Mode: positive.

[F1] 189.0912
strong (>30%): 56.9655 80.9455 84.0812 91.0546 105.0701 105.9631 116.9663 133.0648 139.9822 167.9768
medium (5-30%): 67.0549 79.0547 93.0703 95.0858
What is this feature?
By mass alone: 105.0701 C8H9+, 95.0858 C7H11+, 93.0703 C7H9+, 91.0546 C7H7+, 84.0812 C5H10N+, 79.0547 C6H7+, 67.0549 C5H7+. Often a marker: 91.0546 (benzyl or tropylium), 84.0812 (lysine or pipecolate immonium); isomers are possible. RT 1.9 min.

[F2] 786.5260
strong (>30%): 86.0968 [C5H12N+] 184.0732
medium (5-30%): 60.0814 [C3H10N+] 124.9998 [C2H6O4P+]
weak (<5%): 71.0735 98.9844 104.1072 185.0768
What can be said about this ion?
Probably PC 34:4;O2, C42H76NO10P, as [M+H]+. Confidence 0.80. RT 3.2 min.

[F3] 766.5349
strong (>30%): 86.0969 [C5H12N+] 184.0733
medium (5-30%): 57.0706 [C4H9+] 67.0548 [C5H7+] 79.0548 [C6H7+] 81.0704 [C6H9+] 91.0546 [C7H7+] 93.0703 [C7H9+] 95.0859 [C7H11+] 117.0700 [C9H9+] 124.9999 [C2H6O4P+] 131.0856 [C10H11+] 341.3043 [C21H41O3+] 625.5173
What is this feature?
Tentative composition C43H77NO8P+. Likely class: Glycerophospholipids. A better scan would help confirm this. Confidence 0.83. RT 3.6 min.

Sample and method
Organism or sample type: Mus musculus
Mass spectrometer: Q Exactive
Study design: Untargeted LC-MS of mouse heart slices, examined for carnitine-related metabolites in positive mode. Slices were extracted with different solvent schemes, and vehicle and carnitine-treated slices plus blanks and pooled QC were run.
Run details: treatment: carnitine; latitude and longitude as deposited: 35.19 N, 97.44 W; extract: methanol-water (1:1); method: C8 column, positive mode, Q Exactive; material: heart slices
Project: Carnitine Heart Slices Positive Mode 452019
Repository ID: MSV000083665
